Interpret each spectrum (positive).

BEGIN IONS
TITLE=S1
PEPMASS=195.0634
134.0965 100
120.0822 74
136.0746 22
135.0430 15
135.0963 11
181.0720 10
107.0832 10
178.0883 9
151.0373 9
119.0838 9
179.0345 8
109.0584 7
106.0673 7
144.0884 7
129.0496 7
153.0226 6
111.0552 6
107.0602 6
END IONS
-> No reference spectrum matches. No formula scored well. Losses from the precursor: C2H4O2 to 135.0430. RT = 1.1 min

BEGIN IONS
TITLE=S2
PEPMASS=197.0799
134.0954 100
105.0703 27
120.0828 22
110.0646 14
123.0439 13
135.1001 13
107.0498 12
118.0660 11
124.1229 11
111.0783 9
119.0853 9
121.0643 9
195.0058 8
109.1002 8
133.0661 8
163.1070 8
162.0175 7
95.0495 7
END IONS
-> Tentative composition C10H13O4+. A better scan would help confirm this. RT = 1.2 min

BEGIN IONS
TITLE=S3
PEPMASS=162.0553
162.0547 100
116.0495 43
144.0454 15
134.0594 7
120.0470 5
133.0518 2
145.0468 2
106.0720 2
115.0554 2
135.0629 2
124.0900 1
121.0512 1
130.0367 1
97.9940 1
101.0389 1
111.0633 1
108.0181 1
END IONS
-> Ion C9H8NO2+, likely [M+H]+ of C9H7NO2; structure open. A better scan would help confirm this. RT = 1.3 min.
Chance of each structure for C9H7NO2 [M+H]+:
2,8-Quinolinediol, O=c1ccc2cccc(O)c2[nH]1 0.23
3-hydroxy-1H-quinolin-2-one, O=c1[nH]c2ccccc2cc1O 0.07
2,4-Quinolinediol, Oc1cc(O)c2ccccc2n1 0.04
something else 0.66
Annotated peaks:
116.0495 = C8H6N+
134.0594 = C8H8NO+
162.0547 = C9H8NO2+ precursor

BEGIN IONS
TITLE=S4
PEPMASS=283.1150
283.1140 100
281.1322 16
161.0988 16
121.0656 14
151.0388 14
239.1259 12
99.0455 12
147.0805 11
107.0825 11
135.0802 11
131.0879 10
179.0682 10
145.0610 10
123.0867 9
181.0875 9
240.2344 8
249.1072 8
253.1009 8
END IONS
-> Tentative composition C12H20NaO6+. A better scan would help confirm this. RT = 1.7 min

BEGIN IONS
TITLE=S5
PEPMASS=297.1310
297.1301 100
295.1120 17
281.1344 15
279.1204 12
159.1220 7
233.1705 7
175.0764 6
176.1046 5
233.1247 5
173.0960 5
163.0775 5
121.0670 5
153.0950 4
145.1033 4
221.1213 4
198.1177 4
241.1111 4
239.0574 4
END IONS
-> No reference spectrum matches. No formula scored well. Losses from the precursor: H2O to 279.1204. RT = 2.2 min

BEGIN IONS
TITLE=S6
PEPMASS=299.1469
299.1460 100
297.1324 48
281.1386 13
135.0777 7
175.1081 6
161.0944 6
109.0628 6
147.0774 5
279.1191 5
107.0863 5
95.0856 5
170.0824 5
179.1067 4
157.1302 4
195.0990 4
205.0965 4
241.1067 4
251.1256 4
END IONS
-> Tentative composition C13H24NaO6+. A better scan would help confirm this. RT = 2.3 min

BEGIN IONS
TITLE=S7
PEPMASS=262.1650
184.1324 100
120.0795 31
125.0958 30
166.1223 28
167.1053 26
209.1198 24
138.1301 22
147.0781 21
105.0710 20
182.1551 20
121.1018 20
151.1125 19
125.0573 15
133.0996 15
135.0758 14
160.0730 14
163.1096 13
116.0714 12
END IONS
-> Tentative composition C12H24NO5+. RT = 2.4 min

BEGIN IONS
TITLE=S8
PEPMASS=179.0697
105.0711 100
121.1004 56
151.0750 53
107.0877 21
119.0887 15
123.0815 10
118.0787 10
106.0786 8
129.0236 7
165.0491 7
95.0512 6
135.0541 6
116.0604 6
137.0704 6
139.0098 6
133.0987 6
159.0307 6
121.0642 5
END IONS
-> Tentative composition C10H11O3+. RT = 2.5 min

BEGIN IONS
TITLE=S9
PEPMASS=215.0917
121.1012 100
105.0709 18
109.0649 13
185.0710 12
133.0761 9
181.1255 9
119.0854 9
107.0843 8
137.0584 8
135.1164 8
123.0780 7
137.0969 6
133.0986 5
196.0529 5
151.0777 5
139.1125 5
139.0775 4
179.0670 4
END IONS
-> Tentative composition C10H15O5+. A better scan would help confirm this. RT = 2.5 min.
Annotated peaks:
109.0649 = C7H9O+
119.0854 = C9H11+
137.0969 = C9H13O+

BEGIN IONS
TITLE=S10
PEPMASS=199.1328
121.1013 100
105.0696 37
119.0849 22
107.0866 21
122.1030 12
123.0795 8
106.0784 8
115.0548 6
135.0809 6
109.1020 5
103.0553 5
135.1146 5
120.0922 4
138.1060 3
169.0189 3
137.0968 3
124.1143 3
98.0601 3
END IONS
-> Ion C11H19O3+, likely [M+H]+ of C11H18O3; structure open. RT = 2.6 min.
Chance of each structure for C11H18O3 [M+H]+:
CC1(C)CC(O)CC2(C)OC(=O)CC12 0.23
something else 0.77
Annotated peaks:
105.0696 = C8H9+
109.1020 = C8H13+
115.0548 = C9H7+
119.0849 = C9H11+
121.1013 = C9H13+
123.0795 = C8H11O+
135.0809 = C9H11O+

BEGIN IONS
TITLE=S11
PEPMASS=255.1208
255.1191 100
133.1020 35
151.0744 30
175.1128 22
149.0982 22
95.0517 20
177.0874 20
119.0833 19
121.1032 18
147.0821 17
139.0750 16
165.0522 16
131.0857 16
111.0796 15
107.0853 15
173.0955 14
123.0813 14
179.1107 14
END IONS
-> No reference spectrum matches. No formula scored well. Low-mass fragments fit 131.0857 C10H11+, 107.0853 C8H11+. RT = 2.6 min

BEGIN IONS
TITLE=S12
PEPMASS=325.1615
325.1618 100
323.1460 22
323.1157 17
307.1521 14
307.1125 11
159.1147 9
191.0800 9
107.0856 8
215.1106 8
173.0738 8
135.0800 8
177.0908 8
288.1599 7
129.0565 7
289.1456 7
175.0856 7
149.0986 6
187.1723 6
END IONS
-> Tentative composition C15H26NaO6+. RT = 2.6 min

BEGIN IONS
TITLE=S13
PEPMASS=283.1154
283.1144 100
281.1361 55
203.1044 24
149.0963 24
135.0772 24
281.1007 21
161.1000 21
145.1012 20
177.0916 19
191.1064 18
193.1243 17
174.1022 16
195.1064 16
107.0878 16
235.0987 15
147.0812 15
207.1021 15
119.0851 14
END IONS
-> Tentative composition C12H20NaO6+. This ion alone may not settle the call. RT = 2.6 min

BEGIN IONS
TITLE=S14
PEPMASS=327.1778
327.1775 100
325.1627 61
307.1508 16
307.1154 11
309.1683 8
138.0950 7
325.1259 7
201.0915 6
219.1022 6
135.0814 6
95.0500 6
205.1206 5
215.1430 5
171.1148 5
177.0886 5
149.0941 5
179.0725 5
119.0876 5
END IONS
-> Tentative composition C16H24N4NaO2+. A better scan would help confirm this. RT = 2.7 min

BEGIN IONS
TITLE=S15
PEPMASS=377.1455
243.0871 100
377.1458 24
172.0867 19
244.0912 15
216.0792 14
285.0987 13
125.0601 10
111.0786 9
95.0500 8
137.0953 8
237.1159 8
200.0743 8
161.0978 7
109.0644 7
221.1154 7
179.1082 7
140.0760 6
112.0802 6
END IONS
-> [M+H]+ of C17H20N4O6; best candidate, uncertain: Riboflavin, Cc1cc2nc3c(=O)[nH]c(=O)nc-3n(CC(O)C(O)C(O)CO)c2cc1C. Likely class: Pteridines and derivatives. RT = 2.7 min.
Chance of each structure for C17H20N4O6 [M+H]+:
Riboflavin, Cc1cc2nc3c(=O)[nH]c(=O)nc-3n(CC(O)C(O)C(O)CO)c2cc1C 0.61
Cc1ccc2c(nc3c(=O)[nH]c(=O)nc-3n2CC(O)C(O)C(O)CO)c1C 0.07
Cc1cc2nc3c(=O)n(O)c(=O)nc-3n(CC(O)C(O)CCO)c2cc1C (in silico) 0.03
something else 0.29
Annotated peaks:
95.0500 = C6H7O+
109.0644 = C7H9O+
125.0601 = C7H9O2+
137.0953 = C9H13O+
172.0867 = C10H10N3+
285.0987 = C14H13N4O3+
377.1458 = C17H21N4O6+ precursor

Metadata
Organism: Atta texana
Instrument: maXis
Extract: dichloromethane-methanol (2:1)
Setting: fungus garden layer D
Method: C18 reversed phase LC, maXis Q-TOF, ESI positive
Material: fungus garden
Study: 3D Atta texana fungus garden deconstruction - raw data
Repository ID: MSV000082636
